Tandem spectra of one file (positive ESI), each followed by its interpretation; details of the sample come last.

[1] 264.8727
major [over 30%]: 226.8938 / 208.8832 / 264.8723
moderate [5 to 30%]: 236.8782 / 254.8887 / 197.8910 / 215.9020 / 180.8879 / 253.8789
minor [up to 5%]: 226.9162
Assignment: Likely inorganic or metal-containing ion. Elutes at 12.5 min.

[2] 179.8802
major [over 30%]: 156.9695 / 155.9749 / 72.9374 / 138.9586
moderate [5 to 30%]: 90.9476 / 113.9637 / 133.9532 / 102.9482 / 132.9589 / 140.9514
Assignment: Likely inorganic or metal-containing ion. Elutes at 12.3 min.

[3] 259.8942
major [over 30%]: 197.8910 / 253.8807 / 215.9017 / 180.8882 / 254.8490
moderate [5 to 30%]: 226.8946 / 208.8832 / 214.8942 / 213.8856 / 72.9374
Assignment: Likely inorganic or metal-containing ion. Elutes at 12.4 min.

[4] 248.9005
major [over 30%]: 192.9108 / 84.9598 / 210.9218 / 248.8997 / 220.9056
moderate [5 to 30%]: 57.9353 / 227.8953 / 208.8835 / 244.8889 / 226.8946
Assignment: Likely inorganic or metal-containing ion. Elutes at 12.5 min.

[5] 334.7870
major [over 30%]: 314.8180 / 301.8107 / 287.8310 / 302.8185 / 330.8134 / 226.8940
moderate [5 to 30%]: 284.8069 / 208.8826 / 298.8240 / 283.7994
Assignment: Likely inorganic or metal-containing ion. Elutes at 12.2 min.

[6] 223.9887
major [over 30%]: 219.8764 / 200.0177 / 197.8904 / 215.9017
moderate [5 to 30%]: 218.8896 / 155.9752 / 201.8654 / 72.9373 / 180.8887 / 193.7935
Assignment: Likely inorganic or metal-containing ion. Elutes at 12.3 min.

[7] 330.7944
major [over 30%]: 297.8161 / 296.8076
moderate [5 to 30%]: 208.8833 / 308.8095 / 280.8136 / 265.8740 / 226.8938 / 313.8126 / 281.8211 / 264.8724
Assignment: Likely inorganic or metal-containing ion. Elutes at 12.2 min.

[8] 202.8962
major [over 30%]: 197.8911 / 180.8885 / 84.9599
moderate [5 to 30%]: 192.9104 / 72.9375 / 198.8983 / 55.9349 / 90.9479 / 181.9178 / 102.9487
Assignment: Likely inorganic or metal-containing ion. Elutes at 12.2 min.

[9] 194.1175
major [over 30%]: 194.1177 [C11H16NO2+ precursor] / 135.0441 [C8H7O2+]
moderate [5 to 30%]: 188.9247 / 58.0656 [C3H8N+] / 170.9142
minor [up to 5%]: 113.9636 / 107.0491 [C7H7O+] / 170.9738 / 72.9373 / 141.9707
Assignment: [M]+ of C11H16NO2; a weak lead is (4-carboxyphenyl)methyl-trimethylazanium, C[N+](C)(C)Cc1ccc(C(=O)O)cc1 or something close to it. Elutes at 12.3 min.
Candidates for C11H16NO2 [M]+, with the chance of each: (4-carboxyphenyl)methyl-trimethylazanium, C[N+](C)(C)Cc1ccc(C(=O)O)cc1: 0.39; (3-carboxyphenyl)methyl-trimethylazanium, C[N+](C)(C)Cc1cccc(C(=O)O)c1: 0.03; none of these: 0.58

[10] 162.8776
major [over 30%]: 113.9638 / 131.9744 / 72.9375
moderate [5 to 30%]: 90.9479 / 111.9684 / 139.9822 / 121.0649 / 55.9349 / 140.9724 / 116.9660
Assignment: Likely inorganic or metal-containing ion. Elutes at 12.2 min.

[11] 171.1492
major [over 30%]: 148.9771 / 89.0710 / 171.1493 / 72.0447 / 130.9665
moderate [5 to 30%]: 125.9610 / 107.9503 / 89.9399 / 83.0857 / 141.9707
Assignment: Tentative composition C9H19N2O+. Some main peaks are unassigned, so the spectrum may be mixed. Elutes at 12.3 min.

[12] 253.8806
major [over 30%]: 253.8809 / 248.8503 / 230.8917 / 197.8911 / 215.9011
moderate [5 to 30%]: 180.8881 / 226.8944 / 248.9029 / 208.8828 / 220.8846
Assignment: Likely inorganic or metal-containing ion. Elutes at 12.2 min.

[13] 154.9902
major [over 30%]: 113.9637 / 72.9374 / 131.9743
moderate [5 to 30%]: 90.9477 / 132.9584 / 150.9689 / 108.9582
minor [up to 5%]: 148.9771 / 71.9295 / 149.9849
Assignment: Likely inorganic or metal-containing ion. Elutes at 12.4 min.

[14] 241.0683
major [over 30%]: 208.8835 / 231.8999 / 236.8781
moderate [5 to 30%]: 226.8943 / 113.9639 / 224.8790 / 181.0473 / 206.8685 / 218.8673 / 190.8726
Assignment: Composition C9H14NaO6+; not identified further. Some main peaks are unassigned, so the spectrum may be mixed. Elutes at 12.2 min.

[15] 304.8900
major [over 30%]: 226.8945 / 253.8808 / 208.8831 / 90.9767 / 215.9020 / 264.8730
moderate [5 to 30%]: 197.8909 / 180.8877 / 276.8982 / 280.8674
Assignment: Likely inorganic or metal-containing ion. Elutes at 12.3 min.

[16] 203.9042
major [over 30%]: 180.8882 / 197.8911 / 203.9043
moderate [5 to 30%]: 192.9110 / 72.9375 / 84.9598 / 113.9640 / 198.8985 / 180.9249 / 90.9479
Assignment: Likely inorganic or metal-containing ion. Elutes at 12.2 min.

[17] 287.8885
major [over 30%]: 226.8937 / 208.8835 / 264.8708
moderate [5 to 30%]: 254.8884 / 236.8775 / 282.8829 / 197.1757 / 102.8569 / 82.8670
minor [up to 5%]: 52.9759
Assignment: Likely inorganic or metal-containing ion. Elutes at 12.5 min.

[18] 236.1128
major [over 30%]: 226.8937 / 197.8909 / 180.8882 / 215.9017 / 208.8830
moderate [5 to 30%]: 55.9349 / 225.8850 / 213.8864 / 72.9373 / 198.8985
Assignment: Likely inorganic or metal-containing ion. Elutes at 12.4 min.

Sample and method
Organism or sample type: Mus musculus
Acquired on: Q Exactive
Preparation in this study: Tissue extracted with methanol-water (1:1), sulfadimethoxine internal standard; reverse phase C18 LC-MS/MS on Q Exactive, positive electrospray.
Material: liver
Method: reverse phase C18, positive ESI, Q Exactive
Extract: methanol-water (1:1)
Dataset: ABX 3D Mouse Plates 1-16
Keywords: 3DMouse
